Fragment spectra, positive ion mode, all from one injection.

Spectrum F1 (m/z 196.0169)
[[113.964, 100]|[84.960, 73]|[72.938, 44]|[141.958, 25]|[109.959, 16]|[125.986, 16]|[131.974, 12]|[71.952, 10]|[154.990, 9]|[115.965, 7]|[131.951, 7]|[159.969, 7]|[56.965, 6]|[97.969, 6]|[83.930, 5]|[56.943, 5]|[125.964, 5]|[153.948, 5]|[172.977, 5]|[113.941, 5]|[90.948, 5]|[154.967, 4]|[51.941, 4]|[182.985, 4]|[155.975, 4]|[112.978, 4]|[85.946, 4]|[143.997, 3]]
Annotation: Likely inorganic or metal-containing ion. Retention time: 351 s.

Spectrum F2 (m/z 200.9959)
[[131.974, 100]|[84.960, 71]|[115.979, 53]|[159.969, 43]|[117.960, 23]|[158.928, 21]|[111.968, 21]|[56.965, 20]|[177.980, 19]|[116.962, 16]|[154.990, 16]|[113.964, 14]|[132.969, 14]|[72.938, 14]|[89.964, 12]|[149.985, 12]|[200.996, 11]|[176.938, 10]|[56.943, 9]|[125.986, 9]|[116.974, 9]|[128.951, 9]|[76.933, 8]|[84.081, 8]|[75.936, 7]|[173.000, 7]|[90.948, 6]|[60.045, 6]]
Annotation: Likely inorganic or metal-containing ion. Retention time: 352 s.

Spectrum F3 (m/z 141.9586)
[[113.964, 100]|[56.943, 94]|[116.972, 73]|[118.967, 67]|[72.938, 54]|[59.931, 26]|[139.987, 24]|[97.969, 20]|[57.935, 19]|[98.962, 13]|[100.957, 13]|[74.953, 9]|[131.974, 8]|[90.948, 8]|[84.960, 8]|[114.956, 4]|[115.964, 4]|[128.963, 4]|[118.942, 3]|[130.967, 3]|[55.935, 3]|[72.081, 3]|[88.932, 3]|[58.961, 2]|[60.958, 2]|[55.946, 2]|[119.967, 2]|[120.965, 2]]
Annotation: Likely inorganic or metal-containing ion. Retention time: 352 s.

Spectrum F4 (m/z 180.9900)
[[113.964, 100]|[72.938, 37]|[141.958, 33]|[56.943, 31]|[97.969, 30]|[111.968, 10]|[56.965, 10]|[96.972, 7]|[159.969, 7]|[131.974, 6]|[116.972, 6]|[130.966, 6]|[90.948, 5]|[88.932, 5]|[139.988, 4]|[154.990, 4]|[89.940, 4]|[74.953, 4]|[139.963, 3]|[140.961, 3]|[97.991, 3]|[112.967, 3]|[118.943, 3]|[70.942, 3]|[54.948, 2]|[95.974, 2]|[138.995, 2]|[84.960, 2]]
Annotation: Likely inorganic or metal-containing ion. Retention time: 354 s.

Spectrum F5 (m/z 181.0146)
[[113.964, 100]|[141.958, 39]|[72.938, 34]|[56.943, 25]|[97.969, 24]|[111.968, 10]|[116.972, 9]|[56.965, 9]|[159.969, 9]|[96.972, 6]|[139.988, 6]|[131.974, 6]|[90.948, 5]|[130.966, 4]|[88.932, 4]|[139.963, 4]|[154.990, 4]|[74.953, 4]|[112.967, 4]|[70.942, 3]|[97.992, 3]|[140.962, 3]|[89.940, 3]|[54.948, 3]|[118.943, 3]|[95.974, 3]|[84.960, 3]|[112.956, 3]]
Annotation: Likely inorganic or metal-containing ion. Retention time: 355 s.

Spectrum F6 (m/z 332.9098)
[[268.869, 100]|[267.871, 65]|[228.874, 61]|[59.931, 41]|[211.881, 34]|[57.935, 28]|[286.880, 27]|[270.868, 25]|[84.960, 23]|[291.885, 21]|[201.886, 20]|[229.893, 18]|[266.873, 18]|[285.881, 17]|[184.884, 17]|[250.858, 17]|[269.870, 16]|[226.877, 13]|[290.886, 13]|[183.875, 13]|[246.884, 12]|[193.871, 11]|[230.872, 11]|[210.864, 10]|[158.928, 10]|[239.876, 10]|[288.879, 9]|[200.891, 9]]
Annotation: Likely inorganic or metal-containing ion. Retention time: 356 s.

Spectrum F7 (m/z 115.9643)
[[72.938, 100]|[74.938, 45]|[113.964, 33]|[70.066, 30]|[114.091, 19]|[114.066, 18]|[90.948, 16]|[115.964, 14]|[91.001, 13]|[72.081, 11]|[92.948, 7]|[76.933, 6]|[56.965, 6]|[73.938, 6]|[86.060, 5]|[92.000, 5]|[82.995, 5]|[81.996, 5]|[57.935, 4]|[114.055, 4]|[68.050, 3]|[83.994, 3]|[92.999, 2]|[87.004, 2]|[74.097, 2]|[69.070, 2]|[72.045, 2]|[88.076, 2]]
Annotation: Not annotated. Retention time: 356 s.

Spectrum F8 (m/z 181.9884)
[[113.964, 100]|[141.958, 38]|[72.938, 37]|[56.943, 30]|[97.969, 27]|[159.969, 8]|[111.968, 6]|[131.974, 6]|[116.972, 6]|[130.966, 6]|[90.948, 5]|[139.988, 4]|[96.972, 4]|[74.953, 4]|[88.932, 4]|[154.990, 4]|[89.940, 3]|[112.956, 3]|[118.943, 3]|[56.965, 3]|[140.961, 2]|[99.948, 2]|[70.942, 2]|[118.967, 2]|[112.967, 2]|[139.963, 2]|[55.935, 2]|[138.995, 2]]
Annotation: Likely inorganic or metal-containing ion. Retention time: 357 s.

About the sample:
Acquired on: Q Exactive Plus
Run type: standard
Method: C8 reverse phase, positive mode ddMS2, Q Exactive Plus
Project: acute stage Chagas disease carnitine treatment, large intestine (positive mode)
